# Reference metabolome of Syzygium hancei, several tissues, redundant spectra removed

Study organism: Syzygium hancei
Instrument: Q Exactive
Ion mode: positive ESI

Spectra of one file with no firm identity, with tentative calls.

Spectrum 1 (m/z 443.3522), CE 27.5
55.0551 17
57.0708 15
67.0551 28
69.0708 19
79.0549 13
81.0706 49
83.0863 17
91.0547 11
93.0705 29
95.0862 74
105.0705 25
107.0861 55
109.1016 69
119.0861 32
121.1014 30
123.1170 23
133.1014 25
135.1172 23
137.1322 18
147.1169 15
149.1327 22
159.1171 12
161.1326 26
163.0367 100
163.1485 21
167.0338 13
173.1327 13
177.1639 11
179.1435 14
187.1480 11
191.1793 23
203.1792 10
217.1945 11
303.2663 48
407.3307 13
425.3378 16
Likely formula C29H46O3 ([M+H]+, ion C29H47O3+).
Chance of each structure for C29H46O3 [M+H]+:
C=C(C)C1CCC2(C)CCC3(C)C(CCC4C5(C)C(O)OC(=O)C(C)(C)C5CCC43C)C12, p=8%
CC1(C)CCC23CCC4C5(C)CCC6C(C)(C)C(O)CCC6(C)C5CCC4(OC2=O)C3C1, p=3%
other, p=89%
Peak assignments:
m/z 55.0551 C4H7+
m/z 57.0708 C4H9+
m/z 67.0551 C5H7+
m/z 69.0708 C5H9+
m/z 79.0549 C6H7+
m/z 81.0706 C6H9+
m/z 83.0863 C6H11+
m/z 91.0547 C7H7+
m/z 93.0705 C7H9+
m/z 95.0862 C7H11+
m/z 105.0705 C8H9+
m/z 107.0861 C8H11+
m/z 109.1016 C8H13+
m/z 119.0861 C9H11+
m/z 121.1014 C9H13+
m/z 123.1170 C9H15+
m/z 133.1014 C10H13+
m/z 135.1172 C10H15+
m/z 137.1322 C10H17+
m/z 147.1169 C11H15+
m/z 149.1327 C11H17+
m/z 159.1171 C12H15+
m/z 161.1326 C12H17+
m/z 163.1485 C12H19+
m/z 173.1327 C13H17+
m/z 177.1639 C13H21+
m/z 179.1435 C12H19O+
m/z 187.1480 C14H19+
m/z 191.1793 C14H23+
m/z 203.1792 C15H23+
m/z 217.1945 C16H25+
m/z 407.3307 C29H43O+

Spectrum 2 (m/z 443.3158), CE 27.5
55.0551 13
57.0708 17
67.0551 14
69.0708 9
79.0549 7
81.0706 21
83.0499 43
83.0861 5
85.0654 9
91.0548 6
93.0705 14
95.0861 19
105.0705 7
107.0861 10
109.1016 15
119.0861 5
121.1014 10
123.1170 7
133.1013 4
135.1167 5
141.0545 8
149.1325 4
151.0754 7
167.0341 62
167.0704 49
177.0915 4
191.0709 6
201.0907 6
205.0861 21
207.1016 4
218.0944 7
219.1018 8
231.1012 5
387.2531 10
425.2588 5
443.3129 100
Mass differences fit C4H8 to 387.2531. Low-mass fragments fit 149.1325 C11H17+, 141.0545 C7H9O3+, 135.1167 C10H15+, 133.1013 C10H13+, 123.1170 C9H15+, 121.1014 C9H13+, 119.0861 C9H11+, 109.1016 C8H13+, 107.0861 C8H11+, 95.0861 C7H11+, 93.0705 C7H9+, 91.0548 C7H7+, 83.0861 C6H11+. No formula scored well. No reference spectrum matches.

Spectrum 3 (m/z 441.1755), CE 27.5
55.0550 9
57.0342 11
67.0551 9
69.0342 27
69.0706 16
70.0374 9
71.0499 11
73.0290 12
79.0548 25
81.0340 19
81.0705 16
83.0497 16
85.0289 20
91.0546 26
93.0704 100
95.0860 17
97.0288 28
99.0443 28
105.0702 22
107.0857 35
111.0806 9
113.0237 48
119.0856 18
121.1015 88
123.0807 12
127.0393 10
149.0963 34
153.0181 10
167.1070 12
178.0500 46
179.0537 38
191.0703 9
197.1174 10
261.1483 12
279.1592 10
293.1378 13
Likely formula C21H28O10 ([M+H]+, ion C21H29O10+).
Chance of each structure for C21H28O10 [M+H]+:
CC(C)(O)C1CC=C(C(=O)OCC2OC(Oc3coccc3=O)C(O)C(O)C2O)CC1, p=11%
C=CC(C)(O)CCC=C(C)C(=O)OCC1OC(Oc2coccc2=O)C(O)C(O)C1O (in silico), p=3%
other, p=86%
Peak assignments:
m/z 55.0550 C4H7+
m/z 57.0342 C3H5O+
m/z 67.0551 C5H7+
m/z 69.0342 C4H5O+
m/z 69.0706 C5H9+
m/z 71.0499 C4H7O+
m/z 73.0290 C3H5O2+
m/z 79.0548 C6H7+
m/z 81.0340 C5H5O+
m/z 81.0705 C6H9+
m/z 83.0497 C5H7O+
m/z 85.0289 C4H5O2+
m/z 91.0546 C7H7+
m/z 93.0704 C7H9+
m/z 95.0860 C7H11+
m/z 97.0288 C5H5O2+
m/z 99.0443 C5H7O2+
m/z 105.0702 C8H9+
m/z 107.0857 C8H11+
m/z 111.0806 C7H11O+
m/z 113.0237 C5H5O3+
m/z 119.0856 C9H11+
m/z 121.1015 C9H13+
m/z 123.0807 C8H11O+
m/z 127.0393 C6H7O3+
m/z 149.0963 C10H13O+
m/z 153.0181 C7H5O4+
m/z 167.1070 C10H15O2+
m/z 191.0703 C11H11O3+
m/z 197.1174 C11H17O3+
m/z 261.1483 C16H21O3+
m/z 279.1592 C16H23O4+

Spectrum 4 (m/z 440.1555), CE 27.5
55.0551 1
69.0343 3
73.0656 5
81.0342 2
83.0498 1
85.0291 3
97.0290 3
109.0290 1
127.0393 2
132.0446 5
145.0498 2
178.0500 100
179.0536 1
Likely formula C20H25NO10 ([M+H]+, ion C20H26NO10+).
Peak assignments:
m/z 73.0656 C4H9O+
m/z 132.0446 C8H6NO+
m/z 178.0500 C9H8NO3+

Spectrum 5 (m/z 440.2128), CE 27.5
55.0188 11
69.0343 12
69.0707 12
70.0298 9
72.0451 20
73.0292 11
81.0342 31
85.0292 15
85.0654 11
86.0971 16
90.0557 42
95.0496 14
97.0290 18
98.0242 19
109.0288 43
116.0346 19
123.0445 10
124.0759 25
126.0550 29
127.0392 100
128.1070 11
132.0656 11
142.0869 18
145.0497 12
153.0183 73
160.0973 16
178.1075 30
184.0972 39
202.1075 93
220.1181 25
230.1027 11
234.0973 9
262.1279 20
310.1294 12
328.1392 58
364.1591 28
Likely formula C18H33NO11 ([M+H]+, ion C18H34NO11+).
Peak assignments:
m/z 55.0188 C3H3O+
m/z 69.0343 C4H5O+
m/z 69.0707 C5H9+
m/z 70.0298 C3H4NO+
m/z 72.0451 C3H6NO+
m/z 73.0292 C3H5O2+
m/z 81.0342 C5H5O+
m/z 85.0292 C4H5O2+
m/z 85.0654 C5H9O+
m/z 86.0971 C5H12N+
m/z 90.0557 C3H8NO2+
m/z 95.0496 C6H7O+
m/z 97.0290 C5H5O2+
m/z 98.0242 C4H4NO2+
m/z 109.0288 C6H5O2+
m/z 116.0346 C4H6NO3+
m/z 123.0445 C7H7O2+
m/z 124.0759 C7H10NO+
m/z 126.0550 C6H8NO2+
m/z 127.0392 C6H7O3+
m/z 128.1070 C7H14NO+
m/z 132.0656 C5H10NO3+
m/z 142.0869 C7H12NO2+
m/z 145.0497 C6H9O4+
m/z 153.0183 C7H5O4+
m/z 160.0973 C7H14NO3+
m/z 178.1075 C7H16NO4+
m/z 184.0972 C9H14NO3+
m/z 202.1075 C9H16NO4+
m/z 220.1181 C9H18NO5+
m/z 230.1027 C10H16NO5+
m/z 234.0973 C9H16NO6+
m/z 310.1294 C15H20NO6+
m/z 328.1392 C15H22NO7+

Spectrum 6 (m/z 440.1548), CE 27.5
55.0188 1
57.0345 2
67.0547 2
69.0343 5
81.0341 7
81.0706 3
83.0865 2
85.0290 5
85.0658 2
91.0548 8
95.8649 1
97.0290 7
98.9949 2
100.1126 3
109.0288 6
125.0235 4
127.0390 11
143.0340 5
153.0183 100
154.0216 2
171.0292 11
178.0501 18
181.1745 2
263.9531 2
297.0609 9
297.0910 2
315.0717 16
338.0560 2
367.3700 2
Tentatively O=C(OCC1OC(OCc2ccccc2)C(O)C(O)C1O)c1cc(O)c(O)c(O)c1 or a related isomer (C20H22O10, [M+NH4]+).
Chance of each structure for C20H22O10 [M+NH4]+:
O=C(OCC1OC(OCc2ccccc2)C(O)C(O)C1O)c1cc(O)c(O)c(O)c1, p=66%
other, p=34%
Peak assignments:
m/z 69.0343 C4H5O+
m/z 81.0341 C5H5O+
m/z 85.0290 C4H5O2+
m/z 91.0548 C7H7+
m/z 97.0290 C5H5O2+
m/z 109.0288 C6H5O2+
m/z 127.0390 C6H7O3+
m/z 143.0340 C6H7O4+
m/z 153.0183 C7H5O4+
m/z 171.0292 C7H7O5+
m/z 178.0501 C9H8NO3+
m/z 297.0609 C13H13O8+
m/z 315.0717 C13H15O9+

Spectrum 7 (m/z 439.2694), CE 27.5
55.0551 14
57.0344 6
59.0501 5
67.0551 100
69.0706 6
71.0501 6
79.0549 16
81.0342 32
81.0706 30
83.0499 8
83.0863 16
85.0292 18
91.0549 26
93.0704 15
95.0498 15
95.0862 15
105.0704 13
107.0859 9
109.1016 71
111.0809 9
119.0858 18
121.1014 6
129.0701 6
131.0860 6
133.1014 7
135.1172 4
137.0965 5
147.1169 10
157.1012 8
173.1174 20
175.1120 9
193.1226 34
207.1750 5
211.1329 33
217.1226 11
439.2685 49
Likely formula C24H38O7 ([M+H]+, ion C24H39O7+).
Peak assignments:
m/z 55.0551 C4H7+
m/z 57.0344 C3H5O+
m/z 59.0501 C3H7O+
m/z 67.0551 C5H7+
m/z 69.0706 C5H9+
m/z 71.0501 C4H7O+
m/z 79.0549 C6H7+
m/z 81.0342 C5H5O+
m/z 81.0706 C6H9+
m/z 83.0499 C5H7O+
m/z 83.0863 C6H11+
m/z 85.0292 C4H5O2+
m/z 91.0549 C7H7+
m/z 93.0704 C7H9+
m/z 95.0498 C6H7O+
m/z 95.0862 C7H11+
m/z 105.0704 C8H9+
m/z 107.0859 C8H11+
m/z 109.1016 C8H13+
m/z 111.0809 C7H11O+
m/z 119.0858 C9H11+
m/z 121.1014 C9H13+
m/z 129.0701 C10H9+
m/z 131.0860 C10H11+
m/z 133.1014 C10H13+
m/z 135.1172 C10H15+
m/z 137.0965 C9H13O+
m/z 147.1169 C11H15+
m/z 157.1012 C12H13+
m/z 173.1174 C9H17O3+
m/z 175.1120 C12H15O+
m/z 193.1226 C12H17O2+
m/z 207.1750 C14H23O+
m/z 211.1329 C12H19O3+
m/z 217.1226 C14H17O2+
m/z 439.2685 C24H39O7+ precursor

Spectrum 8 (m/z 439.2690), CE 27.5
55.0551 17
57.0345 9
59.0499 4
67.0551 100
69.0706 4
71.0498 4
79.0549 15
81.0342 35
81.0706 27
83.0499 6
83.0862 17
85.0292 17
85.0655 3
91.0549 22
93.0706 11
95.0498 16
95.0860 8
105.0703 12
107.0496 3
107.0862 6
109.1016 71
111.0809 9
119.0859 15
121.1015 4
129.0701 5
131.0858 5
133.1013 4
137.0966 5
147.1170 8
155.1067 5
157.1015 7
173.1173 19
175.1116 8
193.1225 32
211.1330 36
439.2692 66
Likely formula C24H38O7 ([M+H]+, ion C24H39O7+).
Peak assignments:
m/z 55.0551 C4H7+
m/z 57.0345 C3H5O+
m/z 67.0551 C5H7+
m/z 69.0706 C5H9+
m/z 79.0549 C6H7+
m/z 81.0342 C5H5O+
m/z 81.0706 C6H9+
m/z 83.0499 C5H7O+
m/z 83.0862 C6H11+
m/z 85.0292 C4H5O2+
m/z 91.0549 C7H7+
m/z 93.0706 C7H9+
m/z 95.0498 C6H7O+
m/z 95.0860 C7H11+
m/z 105.0703 C8H9+
m/z 107.0862 C8H11+
m/z 109.1016 C8H13+
m/z 111.0809 C7H11O+
m/z 119.0859 C9H11+
m/z 121.1015 C9H13+
m/z 129.0701 C10H9+
m/z 131.0858 C10H11+
m/z 137.0966 C9H13O+
m/z 147.1170 C11H15+
m/z 155.1067 C9H15O2+
m/z 157.1015 C12H13+
m/z 173.1173 C9H17O3+
m/z 175.1116 C12H15O+
m/z 193.1225 C12H17O2+
m/z 211.1330 C12H19O3+
m/z 439.2692 C24H39O7+ precursor

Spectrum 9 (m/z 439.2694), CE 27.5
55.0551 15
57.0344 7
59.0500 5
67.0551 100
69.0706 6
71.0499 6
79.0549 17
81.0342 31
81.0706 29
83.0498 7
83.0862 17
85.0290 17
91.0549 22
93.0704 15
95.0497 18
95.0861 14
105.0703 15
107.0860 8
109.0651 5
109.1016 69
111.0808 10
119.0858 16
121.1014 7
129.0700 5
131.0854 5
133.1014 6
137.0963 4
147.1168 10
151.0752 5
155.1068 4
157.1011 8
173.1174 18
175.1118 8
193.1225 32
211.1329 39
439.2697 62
Likely formula C24H38O7 ([M+H]+, ion C24H39O7+).
Peak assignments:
m/z 55.0551 C4H7+
m/z 57.0344 C3H5O+
m/z 59.0500 C3H7O+
m/z 67.0551 C5H7+
m/z 69.0706 C5H9+
m/z 71.0499 C4H7O+
m/z 79.0549 C6H7+
m/z 81.0342 C5H5O+
m/z 81.0706 C6H9+
m/z 83.0498 C5H7O+
m/z 83.0862 C6H11+
m/z 85.0290 C4H5O2+
m/z 91.0549 C7H7+
m/z 93.0704 C7H9+
m/z 95.0497 C6H7O+
m/z 95.0861 C7H11+
m/z 105.0703 C8H9+
m/z 107.0860 C8H11+
m/z 109.0651 C7H9O+
m/z 109.1016 C8H13+
m/z 111.0808 C7H11O+
m/z 119.0858 C9H11+
m/z 121.1014 C9H13+
m/z 129.0700 C10H9+
m/z 131.0854 C10H11+
m/z 133.1014 C10H13+
m/z 137.0963 C9H13O+
m/z 147.1168 C11H15+
m/z 151.0752 C9H11O2+
m/z 155.1068 C9H15O2+
m/z 157.1011 C12H13+
m/z 173.1174 C9H17O3+
m/z 175.1118 C12H15O+
m/z 193.1225 C12H17O2+
m/z 211.1329 C12H19O3+
m/z 439.2697 C24H39O7+ precursor

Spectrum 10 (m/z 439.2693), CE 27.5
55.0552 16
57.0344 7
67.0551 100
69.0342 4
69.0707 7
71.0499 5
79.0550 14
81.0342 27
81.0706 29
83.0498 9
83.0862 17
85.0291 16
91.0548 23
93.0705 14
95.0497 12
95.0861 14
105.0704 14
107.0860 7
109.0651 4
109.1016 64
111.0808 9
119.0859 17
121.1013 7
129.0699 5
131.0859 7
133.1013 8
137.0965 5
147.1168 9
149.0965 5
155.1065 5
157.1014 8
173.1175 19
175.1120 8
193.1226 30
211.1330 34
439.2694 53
Likely formula C24H38O7 ([M+H]+, ion C24H39O7+).
Peak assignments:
m/z 55.0552 C4H7+
m/z 57.0344 C3H5O+
m/z 67.0551 C5H7+
m/z 69.0707 C5H9+
m/z 71.0499 C4H7O+
m/z 79.0550 C6H7+
m/z 81.0342 C5H5O+
m/z 81.0706 C6H9+
m/z 83.0498 C5H7O+
m/z 83.0862 C6H11+
m/z 85.0291 C4H5O2+
m/z 91.0548 C7H7+
m/z 93.0705 C7H9+
m/z 95.0497 C6H7O+
m/z 95.0861 C7H11+
m/z 105.0704 C8H9+
m/z 107.0860 C8H11+
m/z 109.1016 C8H13+
m/z 111.0808 C7H11O+
m/z 119.0859 C9H11+
m/z 121.1013 C9H13+
m/z 129.0699 C10H9+
m/z 131.0859 C10H11+
m/z 133.1013 C10H13+
m/z 137.0965 C9H13O+
m/z 147.1168 C11H15+
m/z 149.0965 C10H13O+
m/z 155.1065 C9H15O2+
m/z 157.1014 C12H13+
m/z 173.1175 C9H17O3+
m/z 175.1120 C12H15O+
m/z 193.1226 C12H17O2+
m/z 211.1330 C12H19O3+
m/z 439.2694 C24H39O7+ precursor

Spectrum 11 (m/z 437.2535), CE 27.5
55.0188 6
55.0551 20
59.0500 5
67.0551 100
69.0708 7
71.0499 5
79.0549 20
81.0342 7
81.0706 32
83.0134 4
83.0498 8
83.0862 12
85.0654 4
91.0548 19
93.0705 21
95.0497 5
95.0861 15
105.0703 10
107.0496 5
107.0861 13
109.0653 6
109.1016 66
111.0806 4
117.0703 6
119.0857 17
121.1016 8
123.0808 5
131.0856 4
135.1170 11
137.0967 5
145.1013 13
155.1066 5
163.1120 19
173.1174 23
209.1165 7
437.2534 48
Best ion formula, uncertain: C24H37O7+.
Peak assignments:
m/z 55.0188 C3H3O+
m/z 55.0551 C4H7+
m/z 59.0500 C3H7O+
m/z 67.0551 C5H7+
m/z 69.0708 C5H9+
m/z 71.0499 C4H7O+
m/z 79.0549 C6H7+
m/z 81.0342 C5H5O+
m/z 81.0706 C6H9+
m/z 83.0134 C4H3O2+
m/z 83.0498 C5H7O+
m/z 83.0862 C6H11+
m/z 85.0654 C5H9O+
m/z 91.0548 C7H7+
m/z 93.0705 C7H9+
m/z 95.0497 C6H7O+
m/z 95.0861 C7H11+
m/z 105.0703 C8H9+
m/z 107.0496 C7H7O+
m/z 107.0861 C8H11+
m/z 109.0653 C7H9O+
m/z 109.1016 C8H13+
m/z 111.0806 C7H11O+
m/z 117.0703 C9H9+
m/z 119.0857 C9H11+
m/z 121.1016 C9H13+
m/z 123.0808 C8H11O+
m/z 135.1170 C10H15+
m/z 137.0967 C9H13O+
m/z 145.1013 C11H13+
m/z 155.1066 C9H15O2+
m/z 163.1120 C11H15O+
m/z 173.1174 C9H17O3+
m/z 437.2534 C24H37O7+ precursor

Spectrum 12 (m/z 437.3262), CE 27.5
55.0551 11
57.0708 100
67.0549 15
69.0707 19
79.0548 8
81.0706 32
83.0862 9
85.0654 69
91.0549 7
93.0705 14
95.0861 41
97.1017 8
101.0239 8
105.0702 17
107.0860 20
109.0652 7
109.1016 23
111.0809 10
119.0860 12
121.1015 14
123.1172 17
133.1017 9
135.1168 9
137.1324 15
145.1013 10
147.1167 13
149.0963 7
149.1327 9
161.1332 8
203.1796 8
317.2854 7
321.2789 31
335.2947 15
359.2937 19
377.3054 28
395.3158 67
Best ion formula, uncertain: C26H45O5+.
Peak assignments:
m/z 55.0551 C4H7+
m/z 57.0708 C4H9+
m/z 67.0549 C5H7+
m/z 69.0707 C5H9+
m/z 79.0548 C6H7+
m/z 81.0706 C6H9+
m/z 83.0862 C6H11+
m/z 85.0654 C5H9O+
m/z 91.0549 C7H7+
m/z 93.0705 C7H9+
m/z 95.0861 C7H11+
m/z 97.1017 C7H13+
m/z 101.0239 C4H5O3+
m/z 105.0702 C8H9+
m/z 107.0860 C8H11+
m/z 109.0652 C7H9O+
m/z 109.1016 C8H13+
m/z 111.0809 C7H11O+
m/z 119.0860 C9H11+
m/z 121.1015 C9H13+
m/z 123.1172 C9H15+
m/z 133.1017 C10H13+
m/z 135.1168 C10H15+
m/z 137.1324 C10H17+
m/z 145.1013 C11H13+
m/z 147.1167 C11H15+
m/z 149.0963 C10H13O+
m/z 149.1327 C11H17+
m/z 161.1332 C12H17+
m/z 203.1796 C15H23+
m/z 317.2854 C22H37O+
m/z 321.2789 C21H37O2+
m/z 335.2947 C22H39O2+
m/z 377.3054 C24H41O3+
m/z 395.3158 C24H43O4+

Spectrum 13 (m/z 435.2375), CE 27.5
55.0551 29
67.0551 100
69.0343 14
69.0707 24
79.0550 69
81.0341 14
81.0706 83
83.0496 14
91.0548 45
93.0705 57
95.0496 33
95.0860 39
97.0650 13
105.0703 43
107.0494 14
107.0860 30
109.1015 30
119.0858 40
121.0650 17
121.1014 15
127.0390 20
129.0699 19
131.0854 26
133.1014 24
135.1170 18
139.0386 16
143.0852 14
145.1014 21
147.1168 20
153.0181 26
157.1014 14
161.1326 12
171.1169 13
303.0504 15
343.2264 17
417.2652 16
Likely formula C24H34O7 ([M+H]+, ion C24H35O7+).
Peak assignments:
m/z 55.0551 C4H7+
m/z 67.0551 C5H7+
m/z 69.0343 C4H5O+
m/z 69.0707 C5H9+
m/z 79.0550 C6H7+
m/z 81.0341 C5H5O+
m/z 81.0706 C6H9+
m/z 83.0496 C5H7O+
m/z 91.0548 C7H7+
m/z 93.0705 C7H9+
m/z 95.0496 C6H7O+
m/z 95.0860 C7H11+
m/z 97.0650 C6H9O+
m/z 105.0703 C8H9+
m/z 107.0494 C7H7O+
m/z 107.0860 C8H11+
m/z 109.1015 C8H13+
m/z 119.0858 C9H11+
m/z 121.0650 C8H9O+
m/z 121.1014 C9H13+
m/z 127.0390 C6H7O3+
m/z 129.0699 C10H9+
m/z 131.0854 C10H11+
m/z 133.1014 C10H13+
m/z 135.1170 C10H15+
m/z 139.0386 C7H7O3+
m/z 143.0852 C11H11+
m/z 145.1014 C11H13+
m/z 147.1168 C11H15+
m/z 153.0181 C7H5O4+
m/z 157.1014 C12H13+
m/z 161.1326 C12H17+
m/z 171.1169 C13H15+
m/z 343.2264 C22H31O3+

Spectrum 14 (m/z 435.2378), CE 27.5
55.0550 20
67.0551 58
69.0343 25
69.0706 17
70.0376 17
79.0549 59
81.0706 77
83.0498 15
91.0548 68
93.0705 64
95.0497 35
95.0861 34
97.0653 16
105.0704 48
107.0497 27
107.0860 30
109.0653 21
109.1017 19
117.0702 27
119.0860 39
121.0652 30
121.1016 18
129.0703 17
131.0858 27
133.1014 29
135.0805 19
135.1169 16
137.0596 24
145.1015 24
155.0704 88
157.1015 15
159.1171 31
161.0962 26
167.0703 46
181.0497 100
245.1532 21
Likely formula C24H34O7 ([M+H]+, ion C24H35O7+).
Peak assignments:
m/z 55.0550 C4H7+
m/z 67.0551 C5H7+
m/z 69.0343 C4H5O+
m/z 69.0706 C5H9+
m/z 79.0549 C6H7+
m/z 81.0706 C6H9+
m/z 83.0498 C5H7O+
m/z 91.0548 C7H7+
m/z 93.0705 C7H9+
m/z 95.0497 C6H7O+
m/z 95.0861 C7H11+
m/z 97.0653 C6H9O+
m/z 105.0704 C8H9+
m/z 107.0497 C7H7O+
m/z 107.0860 C8H11+
m/z 109.0653 C7H9O+
m/z 109.1017 C8H13+
m/z 117.0702 C9H9+
m/z 119.0860 C9H11+
m/z 121.0652 C8H9O+
m/z 121.1016 C9H13+
m/z 129.0703 C10H9+
m/z 131.0858 C10H11+
m/z 133.1014 C10H13+
m/z 135.0805 C9H11O+
m/z 135.1169 C10H15+
m/z 137.0596 C8H9O2+
m/z 145.1015 C11H13+
m/z 155.0704 C8H11O3+
m/z 157.1015 C12H13+
m/z 159.1171 C12H15+
m/z 161.0962 C11H13O+
m/z 167.0703 C9H11O3+
m/z 181.0497 C9H9O4+
m/z 245.1532 C16H21O2+

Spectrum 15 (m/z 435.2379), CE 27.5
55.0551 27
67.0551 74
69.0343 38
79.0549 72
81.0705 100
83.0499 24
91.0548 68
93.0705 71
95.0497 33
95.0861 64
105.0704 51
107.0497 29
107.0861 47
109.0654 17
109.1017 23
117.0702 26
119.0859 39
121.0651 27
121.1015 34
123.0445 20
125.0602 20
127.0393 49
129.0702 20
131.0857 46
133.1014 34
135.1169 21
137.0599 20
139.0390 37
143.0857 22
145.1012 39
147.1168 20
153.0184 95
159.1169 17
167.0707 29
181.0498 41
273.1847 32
Likely formula C24H34O7 ([M+H]+, ion C24H35O7+).
Peak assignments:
m/z 55.0551 C4H7+
m/z 67.0551 C5H7+
m/z 69.0343 C4H5O+
m/z 79.0549 C6H7+
m/z 81.0705 C6H9+
m/z 83.0499 C5H7O+
m/z 91.0548 C7H7+
m/z 93.0705 C7H9+
m/z 95.0497 C6H7O+
m/z 95.0861 C7H11+
m/z 105.0704 C8H9+
m/z 107.0497 C7H7O+
m/z 107.0861 C8H11+
m/z 109.0654 C7H9O+
m/z 109.1017 C8H13+
m/z 117.0702 C9H9+
m/z 119.0859 C9H11+
m/z 121.0651 C8H9O+
m/z 121.1015 C9H13+
m/z 123.0445 C7H7O2+
m/z 125.0602 C7H9O2+
m/z 127.0393 C6H7O3+
m/z 129.0702 C10H9+
m/z 131.0857 C10H11+
m/z 133.1014 C10H13+
m/z 135.1169 C10H15+
m/z 137.0599 C8H9O2+
m/z 139.0390 C7H7O3+
m/z 143.0857 C11H11+
m/z 145.1012 C11H13+
m/z 147.1168 C11H15+
m/z 153.0184 C7H5O4+
m/z 159.1169 C12H15+
m/z 167.0707 C9H11O3+
m/z 181.0498 C9H9O4+
m/z 273.1847 C18H25O2+

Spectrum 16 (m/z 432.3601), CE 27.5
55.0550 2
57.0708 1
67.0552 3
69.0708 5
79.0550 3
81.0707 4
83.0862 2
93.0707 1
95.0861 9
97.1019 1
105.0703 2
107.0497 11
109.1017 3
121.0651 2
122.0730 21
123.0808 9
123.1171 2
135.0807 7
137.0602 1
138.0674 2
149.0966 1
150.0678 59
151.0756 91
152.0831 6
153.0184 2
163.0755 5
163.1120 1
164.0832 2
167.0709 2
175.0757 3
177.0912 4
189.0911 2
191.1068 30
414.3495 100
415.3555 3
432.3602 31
Mass differences fit H2O to 414.3495. Low-mass fragments fit 151.0756 C9H11O2+, 135.0807 C9H11O+, 123.0808 C8H11O+, 107.0497 C7H7O+, 95.0861 C7H11+. Formula candidates: C24H51NO3P+ (score 0.16, explains 89%). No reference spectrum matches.
